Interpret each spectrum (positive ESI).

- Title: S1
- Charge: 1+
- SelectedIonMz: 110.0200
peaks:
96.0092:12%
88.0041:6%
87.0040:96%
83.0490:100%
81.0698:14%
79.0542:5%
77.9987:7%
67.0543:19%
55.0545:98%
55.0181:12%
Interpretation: Likely magnesium adduct ion: MgC2H4N3O+. This scan alone may not settle the call. Elutes at 37 s.

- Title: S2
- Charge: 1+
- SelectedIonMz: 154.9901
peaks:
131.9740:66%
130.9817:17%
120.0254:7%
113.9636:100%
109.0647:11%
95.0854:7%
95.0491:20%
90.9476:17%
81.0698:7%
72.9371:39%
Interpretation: Likely iron adduct ion: FeC4H7N2O+. Elutes at 37 s.

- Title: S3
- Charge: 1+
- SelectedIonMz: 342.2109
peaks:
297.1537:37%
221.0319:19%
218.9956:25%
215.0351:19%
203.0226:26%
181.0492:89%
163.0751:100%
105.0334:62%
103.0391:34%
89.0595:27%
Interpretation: C14H32NO8+; most likely C14H28O8 as [M+NH4]+. No structure assigned. This scan alone may not settle the call. Elutes at 44 s.
Assigned peaks: 89.0595 C4H9O2+; 103.0391 C4H7O3+; 105.0334 C7H5O+; 163.0751 C10H11O2+ loss of C4H21NO6; 181.0492 C9H9O4+ loss of C5H23NO4; 297.1537 C12H25O8+ loss of C2H7N

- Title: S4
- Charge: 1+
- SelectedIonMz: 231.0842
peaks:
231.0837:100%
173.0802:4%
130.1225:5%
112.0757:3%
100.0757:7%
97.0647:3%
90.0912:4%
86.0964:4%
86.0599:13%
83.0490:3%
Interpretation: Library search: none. Formula: undetermined. Low-mass fragments fit 112.0757 C6H10NO+, 100.0757 C5H10NO+, 86.0599 C4H8NO+, 83.0490 C5H7O+. Elutes at 31 s.

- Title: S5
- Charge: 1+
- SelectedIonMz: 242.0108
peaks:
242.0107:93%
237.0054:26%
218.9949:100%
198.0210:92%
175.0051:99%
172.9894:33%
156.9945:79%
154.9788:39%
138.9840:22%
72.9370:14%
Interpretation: Likely iron adduct ion: FeC8H12NO4+. Elutes at 45 s.

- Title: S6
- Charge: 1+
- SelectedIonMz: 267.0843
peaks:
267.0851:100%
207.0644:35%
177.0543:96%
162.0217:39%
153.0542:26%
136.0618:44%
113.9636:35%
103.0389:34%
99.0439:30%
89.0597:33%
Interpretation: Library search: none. Formula: undetermined. Neutral losses: C2H4O2 to 207.0644. Low-mass fragments fit 153.0542 C8H9O3+, 136.0618 C5H6N5+, 103.0389 C4H7O3+, 99.0439 C5H7O2+, 89.0597 C4H9O2+. Elutes at 31 s.

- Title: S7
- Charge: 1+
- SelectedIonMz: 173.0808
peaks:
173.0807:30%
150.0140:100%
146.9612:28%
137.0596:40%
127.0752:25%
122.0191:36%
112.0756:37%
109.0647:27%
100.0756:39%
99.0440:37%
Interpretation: Ion formula probably C8H13O4+. Some main peaks are unassigned, so the spectrum may be mixed. Elutes at 34 s.

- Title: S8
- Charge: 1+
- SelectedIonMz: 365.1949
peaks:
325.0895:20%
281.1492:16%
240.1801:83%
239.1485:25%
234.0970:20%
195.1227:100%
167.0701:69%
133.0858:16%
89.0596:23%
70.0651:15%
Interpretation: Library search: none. Formula: undetermined. Low-mass fragments fit 133.0858 C6H13O3+, 89.0596 C4H9O2+, 70.0651 C4H8N+. Elutes at 32 s.

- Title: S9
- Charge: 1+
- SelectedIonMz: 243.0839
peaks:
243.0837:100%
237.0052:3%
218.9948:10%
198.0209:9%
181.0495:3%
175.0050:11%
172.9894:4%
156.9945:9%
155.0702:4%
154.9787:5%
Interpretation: Composition C9H16NaO6+; not identified further. This ion alone may not settle the call. Elutes at 44 s.

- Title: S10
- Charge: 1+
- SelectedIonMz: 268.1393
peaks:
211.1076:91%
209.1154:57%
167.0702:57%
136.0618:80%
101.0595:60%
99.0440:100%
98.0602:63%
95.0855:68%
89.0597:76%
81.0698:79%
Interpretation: Ion formula probably C10H22NO7+. This scan alone may not settle the call. Elutes at 34 s.
Assigned peaks: 81.0698 C6H9+ loss of C4H13NO7; 89.0597 C4H9O2+ loss of C6H13NO5; 95.0855 C7H11+ loss of C3H11NO7; 98.0602 C5H8NO+ loss of C5H14O6; 99.0440 C5H7O2+ loss of C5H15NO5; 101.0595 C5H9O2+ loss of C5H13NO5; 167.0702 C9H11O3+ loss of CH11NO4

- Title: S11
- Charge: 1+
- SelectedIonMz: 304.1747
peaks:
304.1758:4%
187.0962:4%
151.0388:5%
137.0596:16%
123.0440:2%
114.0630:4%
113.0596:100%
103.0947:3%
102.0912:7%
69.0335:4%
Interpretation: Likely C=C(C)C(=O)OCCOCCOCCOC(=O)C(=C)C (C14H22O6, [M+NH4]+). Likely class: Carboxylic acids and derivatives. Elutes at 46 s.
Assigned peaks: 113.0596 C6H9O2+ (*CCOC(=O)C(=C)C); 137.0596 C8H9O2+ loss of C6H17NO4; 151.0388 C8H7O3+ loss of C6H19NO3; 187.0962 C9H15O4+ (*COCCOCCOC(=O)C(=C)C); 304.1758 C14H26NO6+ (precursor)
Candidates for C14H22O6 [M+NH4]+, with the chance of each: C=C(C)C(=O)OCCOCCOCCOC(=O)C(=C)C: 75%; none of these: 25%

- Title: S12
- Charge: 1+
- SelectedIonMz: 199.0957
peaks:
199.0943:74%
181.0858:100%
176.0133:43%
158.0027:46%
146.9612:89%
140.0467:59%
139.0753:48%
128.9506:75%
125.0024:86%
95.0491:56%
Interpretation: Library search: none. Formula: undetermined. Neutral losses: H2O to 181.0858, C2H4O2 to 139.0753. Low-mass fragments fit 139.0753 C8H11O2+, 95.0491 C6H7O+. Elutes at 34 s.

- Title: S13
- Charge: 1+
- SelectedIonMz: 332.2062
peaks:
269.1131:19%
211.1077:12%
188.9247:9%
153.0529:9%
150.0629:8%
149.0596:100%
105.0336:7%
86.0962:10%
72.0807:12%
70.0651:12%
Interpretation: Ion formula probably C16H30NO6+. The call may need more than this one scan. Elutes at 30 s.
Assigned peaks: 105.0336 C7H5O+; 149.0596 C9H9O2+ loss of C7H21NO4

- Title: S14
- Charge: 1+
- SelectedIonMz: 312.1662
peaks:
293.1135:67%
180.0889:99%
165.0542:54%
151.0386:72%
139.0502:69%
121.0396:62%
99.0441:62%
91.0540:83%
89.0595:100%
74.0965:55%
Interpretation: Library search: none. Candidate ion formulas, none certain: C13H22N5O4+ (90% of fragment height). Low-mass fragments fit 139.0502 C6H7N2O2+, 99.0441 C5H7O2+, 91.0540 C7H7+, 89.0595 C4H9O2+, 74.0965 C4H12N+. Elutes at 32 s.

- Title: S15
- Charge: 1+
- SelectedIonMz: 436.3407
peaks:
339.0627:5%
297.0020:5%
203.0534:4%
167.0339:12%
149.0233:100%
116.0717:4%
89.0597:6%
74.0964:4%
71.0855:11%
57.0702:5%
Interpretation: C26H46NO4+; most likely C26H42O4 as [M+NH4]+. No structure assigned. Likely class: Benzene and substituted derivatives. Elutes at 36 s.
Assigned peaks: 57.0702 C4H9+; 71.0855 C5H11+; 149.0233 C8H5O3+; 167.0339 C8H7O4+
Candidates for C26H42O4 [M+NH4]+, with the chance of each: Dinonyl phthalate, CCCCCCCCCOC(=O)c1ccccc1C(=O)OCCCCCCCCC: 11%; Octyl decyl phthalate, CCCCCCCCCCOC(=O)c1ccccc1C(=O)OCCCCCCCC: 5%; 1-O-heptyl 2-O-undecyl benzene-1,2-dicarboxylate, CCCCCCCCCCCOC(=O)c1ccccc1C(=O)OCCCCCCC: 4%; bis(2-ethylheptyl) benzene-1,2-dicarboxylate, CCCCCC(CC)COC(=O)c1ccccc1C(=O)OCC(CC)CCCCC: 3%; none of these: 77%

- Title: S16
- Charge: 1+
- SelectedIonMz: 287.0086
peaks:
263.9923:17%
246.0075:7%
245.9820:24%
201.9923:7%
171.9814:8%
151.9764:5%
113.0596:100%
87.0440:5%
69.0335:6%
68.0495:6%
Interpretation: Likely iron adduct ion: FeC6H16N2O5Cl+. Elutes at 43 s.

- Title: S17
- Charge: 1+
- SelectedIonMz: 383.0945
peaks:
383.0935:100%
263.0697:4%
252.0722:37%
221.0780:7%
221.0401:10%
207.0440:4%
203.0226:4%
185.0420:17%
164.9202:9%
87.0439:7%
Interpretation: Ion formula probably C15H20NaO10+. This scan alone may not settle the call. Elutes at 40 s.

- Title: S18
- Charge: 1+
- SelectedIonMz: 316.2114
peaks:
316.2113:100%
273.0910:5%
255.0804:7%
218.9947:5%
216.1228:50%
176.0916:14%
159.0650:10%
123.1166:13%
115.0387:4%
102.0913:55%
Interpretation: [M+H]+ of C16H29NO5; best candidate, uncertain: COC(=O)CCC(=O)OCCN1C(C)(C)CC(O)CC1(C)C. Likely class: Fatty Acyls. Elutes at 39 s.
Assigned peaks: 102.0913 C5H12NO+; 115.0387 C5H7O3+; 123.1166 C9H15+ loss of C7H15NO5; 159.0650 C7H11O4+ loss of C9H19NO; 176.0916 C7H14NO4+ loss of C9H16O; 216.1228 C10H18NO4+ loss of C6H12O; 316.2113 C16H30NO5+ (precursor)
Candidates for C16H29NO5 [M+H]+, with the chance of each: COC(=O)CCC(=O)OCCN1C(C)(C)CC(O)CC1(C)C: 60%; C=C(CC(=O)OC)OOCCN1C(C)(C)CC(O)CC1(C)C: 7%; COC(=O)CCC(=O)OCCN1C(C)(C)CCC(O)C1(C)C: 5%; none of these: 28%

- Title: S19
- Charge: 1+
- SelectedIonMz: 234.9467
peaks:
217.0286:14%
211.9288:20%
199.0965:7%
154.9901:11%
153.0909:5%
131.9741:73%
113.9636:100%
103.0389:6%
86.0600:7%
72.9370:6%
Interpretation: Likely iron adduct ion: FeC4H7N2O4S+. Elutes at 36 s.

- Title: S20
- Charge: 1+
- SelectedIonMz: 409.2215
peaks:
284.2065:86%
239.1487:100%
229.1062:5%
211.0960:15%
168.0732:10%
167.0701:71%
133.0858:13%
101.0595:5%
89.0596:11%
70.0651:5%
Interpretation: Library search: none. Formula: undetermined. Low-mass fragments fit 133.0858 C6H13O3+, 89.0596 C4H9O2+, 70.0651 C4H8N+. Elutes at 36 s.

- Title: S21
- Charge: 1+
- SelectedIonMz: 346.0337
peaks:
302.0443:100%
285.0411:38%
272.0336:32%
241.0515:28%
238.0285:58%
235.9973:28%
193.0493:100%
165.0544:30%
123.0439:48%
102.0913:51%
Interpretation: Reads as metal adduct ion. Elutes at 38 s.

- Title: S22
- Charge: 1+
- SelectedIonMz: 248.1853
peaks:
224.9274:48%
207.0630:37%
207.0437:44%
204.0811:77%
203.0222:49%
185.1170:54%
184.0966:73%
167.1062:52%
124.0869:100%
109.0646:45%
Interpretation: Ion formula probably C12H26NO4+. Elutes at 44 s.

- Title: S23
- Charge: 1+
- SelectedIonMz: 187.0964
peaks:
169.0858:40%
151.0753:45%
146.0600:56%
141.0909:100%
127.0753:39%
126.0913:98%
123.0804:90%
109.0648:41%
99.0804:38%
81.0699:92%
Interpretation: C9H15O4+; most likely C9H14O4 as [M+H]+. No structure assigned. Elutes at 38 s.
Assigned peaks: 81.0699 C6H9+ loss of C3H6O4; 99.0804 C6H11O+ loss of C3H4O3; 109.0648 C7H9O+ loss of C2H6O3; 123.0804 C8H11O+ loss of CH2O2 + H2O; 127.0753 C7H11O2+ loss of C2H4O2; 141.0909 C8H13O2+ loss of CH2O2; 151.0753 C9H11O2+ loss of 2 H2O; 169.0858 C9H13O3+ loss of H2O

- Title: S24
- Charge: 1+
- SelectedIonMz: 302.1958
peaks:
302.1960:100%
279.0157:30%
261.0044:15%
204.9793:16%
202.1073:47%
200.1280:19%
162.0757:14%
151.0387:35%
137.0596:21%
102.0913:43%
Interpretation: Ion formula probably C15H28NO5+. Elutes at 35 s.
Assigned peaks: 102.0913 C5H12NO+; 137.0596 C8H9O2+ loss of C7H19NO3; 151.0387 C8H7O3+ loss of C7H21NO2; 162.0757 C6H12NO4+ loss of C9H16O; 200.1280 C10H18NO3+ loss of C5H10O2; 202.1073 C9H16NO4+ loss of C6H12O; 302.1960 C15H28NO5+ (precursor)
Candidates for C15H27NO5 [M+H]+, with the chance of each: CC1(C)CC(O)CC(C)(C)N1C(CCCC(=O)O)C(=O)O (in silico): 15%; none of these: 85%

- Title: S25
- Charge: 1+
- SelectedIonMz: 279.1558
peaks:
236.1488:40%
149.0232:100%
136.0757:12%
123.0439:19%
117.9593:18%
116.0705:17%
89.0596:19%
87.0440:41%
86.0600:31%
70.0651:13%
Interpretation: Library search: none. Formula: undetermined. Low-mass fragments fit 116.0705 C5H10NO2+, 89.0596 C4H9O2+, 87.0440 C4H7O2+, 86.0600 C4H8NO+, 70.0651 C4H8N+. Elutes at 35 s.

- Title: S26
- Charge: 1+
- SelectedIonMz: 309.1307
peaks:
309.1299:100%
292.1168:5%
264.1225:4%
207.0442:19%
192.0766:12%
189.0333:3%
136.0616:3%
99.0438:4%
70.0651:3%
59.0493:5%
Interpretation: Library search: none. Formula: undetermined. Low-mass fragments fit 136.0616 C5H6N5+, 99.0438 C5H7O2+, 70.0651 C4H8N+, 59.0493 C3H7O+. Elutes at 35 s.

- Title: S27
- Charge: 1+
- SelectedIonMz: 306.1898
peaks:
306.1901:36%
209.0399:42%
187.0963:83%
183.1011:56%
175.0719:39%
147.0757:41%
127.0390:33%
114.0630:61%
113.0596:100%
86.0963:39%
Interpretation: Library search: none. Formula: undetermined. Low-mass fragments fit 113.0596 C6H9O2+, 86.0963 C5H12N+. Elutes at 36 s.

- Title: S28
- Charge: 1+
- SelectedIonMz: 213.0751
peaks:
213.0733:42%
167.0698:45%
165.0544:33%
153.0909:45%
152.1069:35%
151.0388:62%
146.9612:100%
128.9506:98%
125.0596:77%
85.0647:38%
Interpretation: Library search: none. Formula: undetermined. Neutral losses: CH2O2 to 167.0698. Low-mass fragments fit 125.0596 C7H9O2+, 85.0647 C5H9O+. Elutes at 33 s.

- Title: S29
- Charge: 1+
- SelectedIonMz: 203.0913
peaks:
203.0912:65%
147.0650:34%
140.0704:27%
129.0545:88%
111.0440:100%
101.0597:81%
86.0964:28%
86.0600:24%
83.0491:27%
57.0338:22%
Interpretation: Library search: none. Formula: undetermined. Neutral losses: C6H10O4 to 57.0338. Low-mass fragments fit 147.0650 C6H11O4+, 140.0704 C7H10NO2+, 129.0545 C6H9O3+, 111.0440 C6H7O2+, 101.0597 C5H9O2+, 86.0600 C4H8NO+, 83.0491 C5H7O+, 57.0338 C3H5O+. Elutes at 30 s.

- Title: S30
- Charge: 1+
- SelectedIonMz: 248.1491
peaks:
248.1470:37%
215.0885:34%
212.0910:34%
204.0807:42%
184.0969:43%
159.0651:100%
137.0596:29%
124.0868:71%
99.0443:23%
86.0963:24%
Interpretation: Ion formula probably C11H22NO5+. This ion alone may not settle the call. Elutes at 40 s.
Assigned peaks: 86.0963 C5H12N+ loss of C6H10O5; 99.0443 C5H7O2+ loss of C6H15NO3; 137.0596 C8H9O2+ loss of C3H13NO3; 159.0651 C7H11O4+ loss of C4H11NO; 184.0969 C9H14NO3+ loss of C2H8O2; 248.1470 C11H22NO5+ (precursor)

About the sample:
Source given for the study: built environment
Mass spectrometer: Q Exactive
Preparation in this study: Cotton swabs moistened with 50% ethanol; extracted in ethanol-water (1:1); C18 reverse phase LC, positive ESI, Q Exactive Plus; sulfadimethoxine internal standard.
Sample: method: C18 positive ESI Q Exactive Plus; extract: 50% ethanol; surface location: elevator_floorButton; setting: research building; material: plastic surface swab
Dataset: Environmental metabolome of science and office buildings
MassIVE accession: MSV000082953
